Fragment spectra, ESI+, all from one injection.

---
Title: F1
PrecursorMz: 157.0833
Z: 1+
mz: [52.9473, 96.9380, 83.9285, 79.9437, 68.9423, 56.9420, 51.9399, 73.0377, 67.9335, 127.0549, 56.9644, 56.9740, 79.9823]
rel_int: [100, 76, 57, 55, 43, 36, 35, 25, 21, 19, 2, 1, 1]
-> Likely inorganic or metal-containing ion.

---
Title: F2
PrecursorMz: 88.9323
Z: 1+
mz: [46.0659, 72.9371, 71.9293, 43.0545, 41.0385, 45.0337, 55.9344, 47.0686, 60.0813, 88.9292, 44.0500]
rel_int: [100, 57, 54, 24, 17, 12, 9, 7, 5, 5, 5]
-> Likely iron adduct ion: FeHO2+.

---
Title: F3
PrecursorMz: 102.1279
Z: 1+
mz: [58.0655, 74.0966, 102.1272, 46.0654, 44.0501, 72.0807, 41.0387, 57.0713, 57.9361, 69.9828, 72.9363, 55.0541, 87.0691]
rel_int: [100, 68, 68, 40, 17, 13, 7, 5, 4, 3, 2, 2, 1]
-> [M+H]+ of C6H15N, probably Triethylamine, CCN(CC)CC. Likely class: Organonitrogen compounds.
Assigned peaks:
41.0387 C3H5+
44.0501 C2H6N+
46.0654 C2H8N+
58.0655 C3H8N+
72.0807 C4H10N+
74.0966 C4H12N+
102.1272 C6H16N+ (precursor)
Structure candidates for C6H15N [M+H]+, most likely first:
Triethylamine, CCN(CC)CC (0.80)
other (0.20)

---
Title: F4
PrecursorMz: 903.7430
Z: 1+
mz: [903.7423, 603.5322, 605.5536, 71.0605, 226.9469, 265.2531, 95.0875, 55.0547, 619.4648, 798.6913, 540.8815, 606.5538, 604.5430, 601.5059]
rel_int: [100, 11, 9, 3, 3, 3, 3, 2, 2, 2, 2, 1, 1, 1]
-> Tentative composition C59H99O6+.

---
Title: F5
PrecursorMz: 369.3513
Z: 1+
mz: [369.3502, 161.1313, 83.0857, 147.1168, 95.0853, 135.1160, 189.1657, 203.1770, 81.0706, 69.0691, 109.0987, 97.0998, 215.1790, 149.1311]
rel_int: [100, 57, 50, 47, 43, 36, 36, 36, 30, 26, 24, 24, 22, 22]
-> Ion formula C27H45+; adduct and structure open.

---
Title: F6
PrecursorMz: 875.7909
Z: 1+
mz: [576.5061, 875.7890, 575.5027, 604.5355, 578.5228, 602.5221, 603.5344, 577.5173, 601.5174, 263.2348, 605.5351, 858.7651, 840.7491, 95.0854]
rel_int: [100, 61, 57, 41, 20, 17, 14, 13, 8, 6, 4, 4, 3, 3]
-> Ion formula C55H104NO6+; adduct and structure open. What was isolated is the M+1 isotope of that ion.

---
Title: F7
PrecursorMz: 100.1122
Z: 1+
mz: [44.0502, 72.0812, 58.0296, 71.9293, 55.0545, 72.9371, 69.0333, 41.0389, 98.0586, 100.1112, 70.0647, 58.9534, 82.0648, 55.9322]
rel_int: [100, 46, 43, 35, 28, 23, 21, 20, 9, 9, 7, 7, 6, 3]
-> Tentative composition C6H14N+. This spectrum alone may not be enough to confirm it.
Assigned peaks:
41.0389 C3H5+
44.0502 C2H6N+
55.0545 C4H7+
70.0647 C4H8N+
72.0812 C4H10N+
100.1112 C6H14N+ (precursor)
Structure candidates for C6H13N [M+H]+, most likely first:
CC1CCCCN1 (0.09)
Cyclohexylamine, NC1CCCCC1 (0.05)
other (0.86)

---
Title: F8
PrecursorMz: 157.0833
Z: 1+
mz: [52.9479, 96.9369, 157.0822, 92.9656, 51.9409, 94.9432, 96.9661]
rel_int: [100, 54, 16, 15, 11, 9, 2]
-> Likely inorganic or metal-containing ion.

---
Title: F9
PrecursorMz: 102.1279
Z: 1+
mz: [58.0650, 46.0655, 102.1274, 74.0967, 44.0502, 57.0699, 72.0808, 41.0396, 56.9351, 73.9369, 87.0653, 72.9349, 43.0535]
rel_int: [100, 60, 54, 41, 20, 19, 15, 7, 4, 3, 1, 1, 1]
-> [M+H]+ of C6H15N, probably Triethylamine, CCN(CC)CC. Likely class: Organonitrogen compounds.
Assigned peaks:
44.0502 C2H6N+
46.0655 C2H8N+
57.0699 C4H9+
58.0650 C3H8N+
72.0808 C4H10N+
74.0967 C4H12N+
102.1274 C6H16N+ (precursor)
Structure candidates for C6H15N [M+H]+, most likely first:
Triethylamine, CCN(CC)CC (0.80)
other (0.20)

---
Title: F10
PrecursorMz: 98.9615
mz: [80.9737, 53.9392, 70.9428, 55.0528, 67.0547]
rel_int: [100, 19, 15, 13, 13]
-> Likely inorganic or metal-containing ion.

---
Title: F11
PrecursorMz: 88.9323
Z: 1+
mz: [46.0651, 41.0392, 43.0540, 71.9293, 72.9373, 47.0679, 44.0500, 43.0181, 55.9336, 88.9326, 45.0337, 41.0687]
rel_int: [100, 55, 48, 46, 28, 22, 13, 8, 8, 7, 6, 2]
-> Likely iron adduct ion: FeHO2+.

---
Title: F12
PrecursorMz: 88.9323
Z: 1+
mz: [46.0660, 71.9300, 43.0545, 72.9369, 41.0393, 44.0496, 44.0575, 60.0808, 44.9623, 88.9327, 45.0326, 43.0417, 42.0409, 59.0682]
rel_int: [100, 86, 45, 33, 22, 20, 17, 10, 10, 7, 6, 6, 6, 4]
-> Likely iron adduct ion: FeHO2+.

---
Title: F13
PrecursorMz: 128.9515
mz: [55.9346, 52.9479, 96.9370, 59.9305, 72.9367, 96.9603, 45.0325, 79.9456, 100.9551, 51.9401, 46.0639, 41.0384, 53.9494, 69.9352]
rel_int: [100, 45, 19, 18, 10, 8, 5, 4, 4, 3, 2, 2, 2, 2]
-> Likely inorganic or metal-containing ion.

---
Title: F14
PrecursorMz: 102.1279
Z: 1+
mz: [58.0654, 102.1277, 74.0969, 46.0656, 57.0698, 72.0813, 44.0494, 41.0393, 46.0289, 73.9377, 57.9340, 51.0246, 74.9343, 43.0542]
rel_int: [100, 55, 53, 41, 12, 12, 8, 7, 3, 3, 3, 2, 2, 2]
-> [M+H]+ of C6H15N, probably Triethylamine, CCN(CC)CC. Likely class: Organonitrogen compounds.
Assigned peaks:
41.0393 C3H5+
44.0494 C2H6N+
46.0656 C2H8N+
57.0698 C4H9+
58.0654 C3H8N+
72.0813 C4H10N+
74.0969 C4H12N+
102.1277 C6H16N+ (precursor)
Structure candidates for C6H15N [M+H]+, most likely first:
Triethylamine, CCN(CC)CC (0.80)
other (0.20)

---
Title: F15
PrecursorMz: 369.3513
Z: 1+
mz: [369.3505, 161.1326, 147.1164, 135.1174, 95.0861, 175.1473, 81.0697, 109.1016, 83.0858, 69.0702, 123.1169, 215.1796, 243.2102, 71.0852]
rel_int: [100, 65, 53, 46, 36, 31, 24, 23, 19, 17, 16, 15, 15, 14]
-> [M+H-2H2O]+ of C27H48O2; a weak lead is 5-beta-cholestan-3-beta,6-beta-diol, CC(C)CCCC(C)C1CCC2C3CC(O)C4CC(O)CCC4(C)C3CCC12C or something close to it. Likely class: Steroids and steroid derivatives.
Assigned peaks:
69.0702 C5H9+
71.0852 C5H11+
81.0697 C6H9+
83.0858 C6H11+
95.0861 C7H11+
109.1016 C8H13+
123.1169 C9H15+
135.1174 C10H15+
147.1164 C11H15+
161.1326 C12H17+
175.1473 C13H19+
215.1796 C16H23+
243.2102 C18H27+
369.3505 C27H45+ (precursor)
Structure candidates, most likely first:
Cholesterol, CC(C)CCCC(C)C1CCC2C3CC=C4CC(O)CCC4(C)C3CCC12C as [M+H-H2O]+ (0.30)
5-beta-cholestan-3-beta,6-beta-diol, CC(C)CCCC(C)C1CCC2C3CC(O)C4CC(O)CCC4(C)C3CCC12C as [M+H-2H2O]+ (0.05)
other (0.65)

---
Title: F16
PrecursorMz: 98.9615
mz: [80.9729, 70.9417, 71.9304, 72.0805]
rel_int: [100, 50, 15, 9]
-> Likely inorganic or metal-containing ion.

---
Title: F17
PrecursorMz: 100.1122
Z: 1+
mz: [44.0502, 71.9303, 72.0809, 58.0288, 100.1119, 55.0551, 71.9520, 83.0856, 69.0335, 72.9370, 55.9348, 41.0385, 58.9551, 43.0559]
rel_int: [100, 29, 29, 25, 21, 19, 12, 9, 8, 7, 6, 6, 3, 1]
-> [M+H-H2O]+ of C6H15NO; best candidate, uncertain: N,N-Diethylethanolamine, CCN(CC)CCO. Another ion of the same compound would help confirm this.
Assigned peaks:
41.0385 C3H5+
44.0502 C2H6N+
55.0551 C4H7+
72.0809 C4H10N+
83.0856 C6H11+
100.1119 C6H14N+ (precursor)

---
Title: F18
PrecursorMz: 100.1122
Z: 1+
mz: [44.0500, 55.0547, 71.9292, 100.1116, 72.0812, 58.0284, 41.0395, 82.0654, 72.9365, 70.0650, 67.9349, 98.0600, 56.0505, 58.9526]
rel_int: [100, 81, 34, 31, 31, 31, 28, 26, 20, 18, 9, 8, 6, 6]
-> Tentative composition C6H14N+. This spectrum alone may not be enough to confirm it.
Assigned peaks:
41.0395 C3H5+
44.0500 C2H6N+
55.0547 C4H7+
70.0650 C4H8N+
72.0812 C4H10N+
100.1116 C6H14N+ (precursor)
Structure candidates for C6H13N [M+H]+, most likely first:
CC1CCCCN1 (0.09)
Cyclohexylamine, NC1CCCCC1 (0.05)
other (0.86)

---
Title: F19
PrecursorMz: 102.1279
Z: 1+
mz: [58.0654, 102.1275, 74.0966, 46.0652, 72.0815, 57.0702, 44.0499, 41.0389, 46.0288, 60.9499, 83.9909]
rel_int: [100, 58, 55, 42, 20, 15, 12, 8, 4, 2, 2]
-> [M+H]+ of C6H15N, probably Triethylamine, CCN(CC)CC. Likely class: Organonitrogen compounds.
Assigned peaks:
41.0389 C3H5+
44.0499 C2H6N+
46.0652 C2H8N+
57.0702 C4H9+
58.0654 C3H8N+
72.0815 C4H10N+
74.0966 C4H12N+
102.1275 C6H16N+ (precursor)
Structure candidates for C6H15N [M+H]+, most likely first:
Triethylamine, CCN(CC)CC (0.80)
other (0.20)

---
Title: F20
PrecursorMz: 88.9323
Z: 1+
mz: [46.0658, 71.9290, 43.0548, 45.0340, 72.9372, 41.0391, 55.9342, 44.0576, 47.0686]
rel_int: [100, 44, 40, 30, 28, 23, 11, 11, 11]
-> Likely iron adduct ion: FeHO2+.

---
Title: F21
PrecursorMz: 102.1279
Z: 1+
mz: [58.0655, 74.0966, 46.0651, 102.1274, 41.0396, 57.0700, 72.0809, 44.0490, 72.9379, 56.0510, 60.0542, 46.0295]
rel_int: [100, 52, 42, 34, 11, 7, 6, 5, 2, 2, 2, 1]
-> [M+H]+ of C6H15N, probably Triethylamine, CCN(CC)CC. Likely class: Organonitrogen compounds.
Assigned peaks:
44.0490 C2H6N+
46.0651 C2H8N+
57.0700 C4H9+
58.0655 C3H8N+
72.0809 C4H10N+
74.0966 C4H12N+
102.1274 C6H16N+ (precursor)
Structure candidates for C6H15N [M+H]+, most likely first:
Triethylamine, CCN(CC)CC (0.80)
other (0.20)

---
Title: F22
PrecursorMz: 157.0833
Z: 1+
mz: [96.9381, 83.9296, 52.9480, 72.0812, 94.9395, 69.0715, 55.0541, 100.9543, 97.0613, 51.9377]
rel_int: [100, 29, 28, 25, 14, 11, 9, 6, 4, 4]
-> Likely inorganic or metal-containing ion.

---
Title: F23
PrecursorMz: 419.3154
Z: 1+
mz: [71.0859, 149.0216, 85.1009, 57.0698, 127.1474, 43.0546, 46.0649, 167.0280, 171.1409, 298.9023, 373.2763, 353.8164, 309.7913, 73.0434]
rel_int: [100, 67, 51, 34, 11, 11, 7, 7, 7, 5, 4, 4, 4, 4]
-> Tentative composition C26H43O4+. This spectrum alone may not be enough to confirm it.
Assigned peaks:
43.0546 C3H7+
57.0698 C4H9+
71.0859 C5H11+
85.1009 C6H13+
127.1474 C9H19+

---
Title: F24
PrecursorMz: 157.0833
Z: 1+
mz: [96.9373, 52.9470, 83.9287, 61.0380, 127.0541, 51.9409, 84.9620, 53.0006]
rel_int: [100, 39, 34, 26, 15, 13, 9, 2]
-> Likely inorganic or metal-containing ion.

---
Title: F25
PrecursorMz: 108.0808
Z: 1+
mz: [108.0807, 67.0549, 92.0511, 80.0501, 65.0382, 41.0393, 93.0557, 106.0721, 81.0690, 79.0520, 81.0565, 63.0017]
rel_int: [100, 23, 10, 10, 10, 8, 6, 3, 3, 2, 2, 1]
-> Tentative composition C7H10N+. This spectrum alone may not be enough to confirm it.
Assigned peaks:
41.0393 C3H5+
65.0382 C5H5+
67.0549 C5H7+
80.0501 C5H6N+
81.0690 C6H9+
108.0807 C7H10N+ (precursor)

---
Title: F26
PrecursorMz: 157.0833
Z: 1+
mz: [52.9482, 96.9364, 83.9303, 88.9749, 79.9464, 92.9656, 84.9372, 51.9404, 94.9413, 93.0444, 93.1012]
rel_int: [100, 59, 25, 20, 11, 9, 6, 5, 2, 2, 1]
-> Likely inorganic or metal-containing ion.

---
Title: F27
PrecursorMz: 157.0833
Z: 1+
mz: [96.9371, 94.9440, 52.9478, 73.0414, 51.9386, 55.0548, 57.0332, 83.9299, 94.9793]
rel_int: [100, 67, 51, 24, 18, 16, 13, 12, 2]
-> Likely inorganic or metal-containing ion.

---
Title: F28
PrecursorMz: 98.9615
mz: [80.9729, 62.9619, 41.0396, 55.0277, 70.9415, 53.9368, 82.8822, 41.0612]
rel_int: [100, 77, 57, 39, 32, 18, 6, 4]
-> Likely inorganic or metal-containing ion.

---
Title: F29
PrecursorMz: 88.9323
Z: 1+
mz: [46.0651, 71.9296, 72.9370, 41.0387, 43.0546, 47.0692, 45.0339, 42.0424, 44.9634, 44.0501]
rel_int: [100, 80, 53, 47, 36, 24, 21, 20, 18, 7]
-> Likely iron adduct ion: FeHO2+.

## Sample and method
Organism: Homo sapiens
Mass spectrometer: 6545 Q-TOF LC/MS
Study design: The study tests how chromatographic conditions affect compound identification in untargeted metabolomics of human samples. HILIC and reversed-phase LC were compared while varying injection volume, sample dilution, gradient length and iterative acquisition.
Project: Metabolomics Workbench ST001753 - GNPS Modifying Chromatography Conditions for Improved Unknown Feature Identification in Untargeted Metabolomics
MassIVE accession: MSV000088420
